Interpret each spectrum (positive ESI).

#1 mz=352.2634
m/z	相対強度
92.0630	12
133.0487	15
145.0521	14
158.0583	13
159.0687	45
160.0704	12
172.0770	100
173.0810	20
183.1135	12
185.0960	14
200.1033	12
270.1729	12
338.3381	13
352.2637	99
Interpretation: Best ion formula, uncertain: C24H34NO+. Estimated probability 0.63. Elutes at 7.6 min.
Chance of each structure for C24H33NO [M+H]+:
2-pentadeca-6,9-dienyl-1H-quinolin-4-one, CCCCCC=CCC=CCCCCCc1cc(=O)c2ccccc2[nH]1 0.48
other 0.52
Fragment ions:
m/z 352.2637 C24H34NO+ precursor
m/z 185.0960 C13H13O+
m/z 172.0770 C11H10NO+

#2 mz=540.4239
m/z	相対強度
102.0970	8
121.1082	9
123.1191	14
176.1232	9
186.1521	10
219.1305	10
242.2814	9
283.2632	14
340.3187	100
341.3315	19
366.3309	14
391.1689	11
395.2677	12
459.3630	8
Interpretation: Best ion formula, uncertain: C31H58NO6+. Estimated probability 0.60. Elutes at 7.8 min.
Fragment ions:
m/z 340.3187 C21H42NO2+
m/z 283.2632 C18H35O2+

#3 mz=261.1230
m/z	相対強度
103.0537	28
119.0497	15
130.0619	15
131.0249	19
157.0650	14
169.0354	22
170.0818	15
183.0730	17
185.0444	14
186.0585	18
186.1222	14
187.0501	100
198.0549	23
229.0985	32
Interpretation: Best ion formula, uncertain: C14H17N2O3+. Estimated probability 0.66. Elutes at 3.1 min.
Fragment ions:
m/z 229.0985 C13H13N2O2+ (loss of CH4O)
m/z 198.0549 C12H8NO2+ (loss of C2H9NO)
m/z 187.0501 C10H7N2O2+ (loss of C4H10O)
m/z 170.0818 C8H12NO3+ (loss of C6H5N)
m/z 157.0650 C11H9O+
m/z 119.0497 C8H7O+
m/z 103.0537 C8H7+

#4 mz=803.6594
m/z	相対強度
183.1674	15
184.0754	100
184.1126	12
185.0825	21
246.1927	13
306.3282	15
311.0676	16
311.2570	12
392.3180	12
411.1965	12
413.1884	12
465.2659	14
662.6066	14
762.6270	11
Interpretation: Best ion formula, uncertain: C45H92N2O7P+. Elutes at 8.0 min.
Fragment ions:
m/z 662.6066 C42H80NO4+
m/z 392.3180 C24H42NO3+
m/z 311.2570 C19H35O3+
m/z 184.1126 C13H14N+
m/z 184.0754 C12H10NO+

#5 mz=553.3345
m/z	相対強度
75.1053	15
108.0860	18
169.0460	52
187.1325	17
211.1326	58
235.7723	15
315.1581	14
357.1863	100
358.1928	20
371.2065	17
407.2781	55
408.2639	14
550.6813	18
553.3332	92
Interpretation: C28H50NaO9+; most likely C28H50O9 as [M+Na]+. No structure assigned. Likely class: Fatty Acyls. This scan alone may not settle the call. Estimated probability 0.92. Elutes at 7.8 min.
Chance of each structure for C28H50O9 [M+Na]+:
CCCCCCC=CCC(CC(=O)OC(CCCCCCC)CC(=O)O)OC1OC(C)C(O)C(O)C1O 0.11
CCCCCCCC=CC(CC(=O)O)OC(=O)CC(CCCCCCC)OC1OC(C)C(O)C(O)C1O (in silico) 0.10
other 0.79
Fragment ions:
m/z 553.3332 C28H50NaO9+ precursor
m/z 357.1863 C16H30NaO7+
m/z 211.1326 C12H19O3+
m/z 187.1325 C10H19O3+
m/z 169.0460 C6H10NaO4+

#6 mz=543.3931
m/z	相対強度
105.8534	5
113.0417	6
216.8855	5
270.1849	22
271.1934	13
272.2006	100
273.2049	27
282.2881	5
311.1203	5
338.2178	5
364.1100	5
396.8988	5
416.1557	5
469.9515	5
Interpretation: Best ion formula, uncertain: C36H51N2O2+. This scan alone may not settle the call. Estimated probability 0.76. Elutes at 6.3 min.
Fragment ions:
m/z 272.2006 C18H26NO+
m/z 270.1849 C18H24NO+

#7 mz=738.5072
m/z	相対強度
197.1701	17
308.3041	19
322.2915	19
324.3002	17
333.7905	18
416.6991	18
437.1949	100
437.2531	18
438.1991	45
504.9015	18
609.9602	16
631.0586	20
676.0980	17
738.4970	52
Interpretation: Best ion formula, uncertain: C41H73NO8P+. This scan alone may not settle the call. Elutes at 6.2 min.

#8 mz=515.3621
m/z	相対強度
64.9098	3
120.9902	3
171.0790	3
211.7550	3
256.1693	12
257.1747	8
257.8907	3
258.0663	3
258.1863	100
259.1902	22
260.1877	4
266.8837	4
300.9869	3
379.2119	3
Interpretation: Composition C34H47N2O2+; not identified further. This scan alone may not settle the call. Estimated probability 0.96. Elutes at 5.9 min.
Fragment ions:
m/z 258.1863 C17H24NO+
m/z 256.1693 C17H22NO+

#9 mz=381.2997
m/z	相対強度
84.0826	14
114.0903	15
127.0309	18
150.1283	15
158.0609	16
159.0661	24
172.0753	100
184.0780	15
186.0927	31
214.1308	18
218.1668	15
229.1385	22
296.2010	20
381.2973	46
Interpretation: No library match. No confident formula. By mass alone: 150.1283 C10H16N+. Elutes at 8.2 min.

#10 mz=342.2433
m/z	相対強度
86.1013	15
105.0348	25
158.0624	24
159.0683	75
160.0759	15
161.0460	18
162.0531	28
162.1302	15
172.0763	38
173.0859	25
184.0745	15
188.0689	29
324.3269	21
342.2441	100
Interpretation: Best ion formula, uncertain: C22H32NO2+. Much of the strong signal is not assigned to this ion. Elutes at 7.2 min.

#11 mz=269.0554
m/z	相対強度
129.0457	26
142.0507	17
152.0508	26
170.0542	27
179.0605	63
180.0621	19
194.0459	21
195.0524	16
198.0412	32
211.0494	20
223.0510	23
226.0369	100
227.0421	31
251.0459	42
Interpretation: Likely Phenazine-1,6-dicarboxylic acid, O=C(O)c1cccc2nc3c(C(=O)O)cccc3nc12 (C14H8N2O4, [M+H]+). Likely class: Diazanaphthalenes. Estimated probability 0.76. Elutes at 4.3 min.
Chance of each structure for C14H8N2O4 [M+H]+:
Phenazine-1,6-dicarboxylic acid, O=C(O)c1cccc2nc3c(C(=O)O)cccc3nc12 0.76
phenazine-1,9-dicarboxylic acid, O=C(O)c1cccc2nc3cccc(C(=O)O)c3nc12 0.05
other 0.19
Fragment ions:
m/z 223.0510 C13H7N2O2+ (loss of CH2O2)
m/z 211.0494 C12H7N2O2+ (loss of C2H2O2)
m/z 179.0605 C12H7N2+ (loss of C2H2O4)
m/z 152.0508 C11H6N+
m/z 129.0457 C8H5N2+

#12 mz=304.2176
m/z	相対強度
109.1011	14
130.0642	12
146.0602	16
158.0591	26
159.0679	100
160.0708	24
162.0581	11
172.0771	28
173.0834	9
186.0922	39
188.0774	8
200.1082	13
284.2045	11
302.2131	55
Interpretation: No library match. No confident formula. By mass alone: 109.1011 C8H13+. Elutes at 6.7 min.

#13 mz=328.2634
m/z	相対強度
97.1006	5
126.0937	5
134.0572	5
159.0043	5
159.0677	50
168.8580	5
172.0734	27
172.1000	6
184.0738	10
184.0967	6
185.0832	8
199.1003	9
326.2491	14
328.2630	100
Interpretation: C22H34NO+; most likely C22H33NO as [M+H]+. No structure assigned. Elutes at 7.8 min.

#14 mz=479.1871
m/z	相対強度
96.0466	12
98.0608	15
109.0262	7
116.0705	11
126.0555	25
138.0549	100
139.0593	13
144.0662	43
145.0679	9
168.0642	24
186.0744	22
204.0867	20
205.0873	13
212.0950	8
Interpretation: Likely (NAG)(NAM)-None, CC(=O)NC1C(OC2C(CO)OC(O)C(NC(C)=O)C2OC(C)C(=O)O)OC(CO)C(O)C1O or a close isomer (C19H32N2O13, [M+H-H2O]+). Likely class: Organooxygen compounds. Estimated probability 0.77. Elutes at 0.7 min.
Chance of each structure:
(NAG)(NAM)-None, CC(=O)NC1C(OC2C(CO)OC(O)C(NC(C)=O)C2OC(C)C(=O)O)OC(CO)C(O)C1O as [M+H-H2O]+ 0.46
(NAG)(anNAM)-None, CC(=O)NC1C(OC2C3COC(O3)C(NC(C)=O)C2OC(C)C(=O)O)OC(CO)C(O)C1O as [M+H]+ 0.07
beta-MurNAc-(1->4)-GlcpNAc, CC(=O)NC1C(O)OC(CO)C(OC2OC(CO)C(O)C(OC(C)C(=O)O)C2NC(C)=O)C1O as [M+H-H2O]+ 0.07
CC(=O)NC1C(OC(=O)C(C)OC2C(O)C(CO)OC(O)C2NC(C)=O)OC(CO)C(O)C1O as [M+H-H2O]+ 0.03
other 0.37
Fragment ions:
m/z 205.0873 C12H13O3+
m/z 204.0867 C8H14NO5+
m/z 168.0642 C8H10NO3+
m/z 144.0662 C6H10NO3+
m/z 138.0549 C7H8NO2+
m/z 126.0555 C6H8NO2+
m/z 116.0705 C5H10NO2+
m/z 98.0608 C5H8NO+

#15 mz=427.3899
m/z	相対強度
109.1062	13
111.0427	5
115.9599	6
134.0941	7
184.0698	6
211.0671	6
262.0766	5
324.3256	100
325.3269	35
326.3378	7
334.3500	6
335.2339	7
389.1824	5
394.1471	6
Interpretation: C25H51N2O3+; most likely C25H50N2O3 as [M+H]+. No structure assigned. Estimated probability 0.74. Elutes at 7.5 min.
Chance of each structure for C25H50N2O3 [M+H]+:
carboxymethyl-dimethyl-[3-(octadecanoylamino)propyl]azanium, CCCCCCCCCCCCCCCCCC(=O)NCCC[N+](C)(C)CC(=O)[O-] 0.31
CC(C)CCCCCCCCCCCCCCC(=O)NCCC[N+](C)(C)CC(=O)[O-] 0.05
other 0.64
Fragment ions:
m/z 324.3256 C21H42NO+
m/z 111.0427 C6H7O2+

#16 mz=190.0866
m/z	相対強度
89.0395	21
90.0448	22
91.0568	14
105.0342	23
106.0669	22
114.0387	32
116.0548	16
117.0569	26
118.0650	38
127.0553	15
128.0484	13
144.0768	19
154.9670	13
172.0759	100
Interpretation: C11H12NO2+; most likely C11H11NO2 as [M+H]+. No structure assigned. Elutes at 3.3 min.

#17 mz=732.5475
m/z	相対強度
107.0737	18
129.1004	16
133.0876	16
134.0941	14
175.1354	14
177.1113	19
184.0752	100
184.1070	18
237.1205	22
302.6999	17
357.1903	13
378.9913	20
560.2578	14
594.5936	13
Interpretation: Best ion formula, uncertain: C40H79NO8P+. This scan alone may not settle the call. Elutes at 7.5 min.

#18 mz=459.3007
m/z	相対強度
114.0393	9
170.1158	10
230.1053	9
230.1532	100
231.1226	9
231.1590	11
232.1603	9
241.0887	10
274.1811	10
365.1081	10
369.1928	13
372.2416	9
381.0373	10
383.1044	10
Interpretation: Best ion formula, uncertain: C30H39N2O2+. Estimated probability 0.53. Elutes at 5.0 min.
Fragment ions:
m/z 274.1811 C17H24NO2+
m/z 230.1532 C15H20NO+

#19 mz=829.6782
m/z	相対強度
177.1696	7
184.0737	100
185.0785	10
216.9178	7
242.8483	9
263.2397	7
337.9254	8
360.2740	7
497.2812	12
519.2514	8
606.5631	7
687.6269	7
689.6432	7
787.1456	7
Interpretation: Best ion formula, uncertain: C47H94N2O7P+. Estimated probability 0.75. Elutes at 8.2 min.
Fragment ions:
m/z 184.0737 C5H15NO4P+

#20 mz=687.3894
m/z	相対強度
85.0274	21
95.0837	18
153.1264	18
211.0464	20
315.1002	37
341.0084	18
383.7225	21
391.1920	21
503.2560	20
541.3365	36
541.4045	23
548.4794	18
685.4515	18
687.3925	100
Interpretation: Best ion formula, uncertain: C33H60NaO13+. This scan alone may not settle the call. Elutes at 7.2 min.

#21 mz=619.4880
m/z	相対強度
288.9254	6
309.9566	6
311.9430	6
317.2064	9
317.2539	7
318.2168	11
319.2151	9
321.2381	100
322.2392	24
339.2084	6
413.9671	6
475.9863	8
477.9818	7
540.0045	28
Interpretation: Best ion formula, uncertain: C36H68NaO6+. This scan alone may not settle the call. Estimated probability 0.90. Elutes at 7.2 min.
Fragment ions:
m/z 321.2381 C18H34NaO3+
m/z 317.2064 C18H30NaO3+

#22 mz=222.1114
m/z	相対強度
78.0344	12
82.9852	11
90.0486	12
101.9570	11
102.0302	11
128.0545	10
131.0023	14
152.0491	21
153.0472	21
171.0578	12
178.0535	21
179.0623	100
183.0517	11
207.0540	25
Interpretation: Best ion formula, uncertain: C12H16NO3+. This scan alone may not settle the call. Much of the strong signal is not assigned to this ion. Elutes at 5.1 min.

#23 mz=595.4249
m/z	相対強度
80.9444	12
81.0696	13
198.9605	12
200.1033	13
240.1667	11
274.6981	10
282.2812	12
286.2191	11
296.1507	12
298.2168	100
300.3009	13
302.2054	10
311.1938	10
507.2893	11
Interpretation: Best ion formula, uncertain: C40H55N2O2+. This scan alone may not settle the call. Estimated probability 0.79. Elutes at 6.6 min.
Fragment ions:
m/z 298.2168 C20H28NO+
m/z 286.2191 C19H28NO+
m/z 282.2812 C18H36NO+
m/z 81.0696 C6H9+

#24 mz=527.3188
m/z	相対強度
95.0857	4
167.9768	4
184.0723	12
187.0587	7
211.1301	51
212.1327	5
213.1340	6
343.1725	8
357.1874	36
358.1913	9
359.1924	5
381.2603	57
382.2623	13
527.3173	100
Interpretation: Likely Rha-C10-C10, CCCCCCCC(CC(=O)O)OC(=O)CC(CCCCCCC)OC1OC(C)C(O)C(O)C1O or a close isomer (C26H48O9, [M+Na]+). Likely class: Fatty Acyls. Estimated probability 0.76. Elutes at 7.4 min.
Chance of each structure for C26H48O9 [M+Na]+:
Rha-C10-C10, CCCCCCCC(CC(=O)O)OC(=O)CC(CCCCCCC)OC1OC(C)C(O)C(O)C1O 0.76
other 0.24
Fragment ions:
m/z 527.3173 C26H48NaO9+ precursor
m/z 381.2603 C20H38NaO5+
m/z 357.1874 C16H30NaO7+
m/z 211.1301 C10H20NaO3+
m/z 95.0857 C7H11+

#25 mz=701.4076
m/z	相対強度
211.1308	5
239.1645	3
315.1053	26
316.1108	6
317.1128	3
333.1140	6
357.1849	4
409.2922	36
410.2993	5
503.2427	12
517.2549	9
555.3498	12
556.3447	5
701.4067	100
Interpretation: Tentatively CCCCCCCCCC(CC(=O)O)OC(=O)CC(CCCCCCC)OC1OC(C)C(O)C(O)C1OC1OC(C)C(O)C(O)C1O or a related isomer (C34H62O13, [M+Na]+). Estimated probability 0.52. Elutes at 7.6 min.
Chance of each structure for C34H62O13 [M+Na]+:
CCCCCCCCCC(CC(=O)O)OC(=O)CC(CCCCCCC)OC1OC(C)C(O)C(O)C1OC1OC(C)C(O)C(O)C1O 0.38
other 0.62
Fragment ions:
m/z 701.4067 C34H62NaO13+ precursor
m/z 555.3498 C28H52NaO9+
m/z 503.2427 C22H40NaO11+
m/z 239.1645 C14H23O3+
m/z 211.1308 C10H20NaO3+

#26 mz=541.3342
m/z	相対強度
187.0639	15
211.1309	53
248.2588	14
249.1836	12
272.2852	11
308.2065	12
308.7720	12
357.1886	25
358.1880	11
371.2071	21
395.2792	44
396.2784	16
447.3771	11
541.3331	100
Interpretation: Best ion formula, uncertain: C27H50NaO9+. This scan alone may not settle the call. Elutes at 7.8 min.

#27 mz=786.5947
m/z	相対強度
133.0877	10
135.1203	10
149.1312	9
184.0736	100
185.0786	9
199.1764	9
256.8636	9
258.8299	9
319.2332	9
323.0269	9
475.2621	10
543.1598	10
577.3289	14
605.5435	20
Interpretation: Composition C44H85NO8P+; not identified further. This scan alone may not settle the call. Estimated probability 0.92. Elutes at 8.1 min.
Fragment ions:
m/z 184.0736 C5H15NO4P+
m/z 149.1312 C11H17+

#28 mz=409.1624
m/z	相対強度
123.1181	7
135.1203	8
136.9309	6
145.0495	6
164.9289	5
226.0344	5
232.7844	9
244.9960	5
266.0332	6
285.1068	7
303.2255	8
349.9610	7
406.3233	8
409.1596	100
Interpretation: Best ion formula, uncertain: C22H26NaO6+. This scan alone may not settle the call. Elutes at 5.6 min.

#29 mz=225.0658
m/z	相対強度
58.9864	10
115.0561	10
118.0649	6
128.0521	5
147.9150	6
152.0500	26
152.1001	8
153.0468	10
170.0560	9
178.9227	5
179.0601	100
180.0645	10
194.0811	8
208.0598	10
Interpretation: Tentatively phenazine-1-carboxylic acid, O=C(O)c1cccc2nc3ccccc3nc12 (C13H8N2O2, [M+H]+). This scan alone may not settle the call. Estimated probability 0.52. Elutes at 3.8 min.
Chance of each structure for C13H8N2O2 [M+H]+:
phenazine-1-carboxylic acid, O=C(O)c1cccc2nc3ccccc3nc12 0.52
other 0.48
Fragment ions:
m/z 179.0601 C12H7N2+ (loss of CH2O2)
m/z 152.0500 C11H6N+ (loss of C2H3NO2)

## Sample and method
Organism listed for the study: Homo sapiens
Instrument: maXis
Study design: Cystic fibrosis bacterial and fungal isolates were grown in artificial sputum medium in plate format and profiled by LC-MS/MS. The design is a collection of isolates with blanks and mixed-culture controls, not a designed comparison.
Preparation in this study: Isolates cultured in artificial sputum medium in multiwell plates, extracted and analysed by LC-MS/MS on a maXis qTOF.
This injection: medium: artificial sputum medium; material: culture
Data set: CF Strains ASM Media
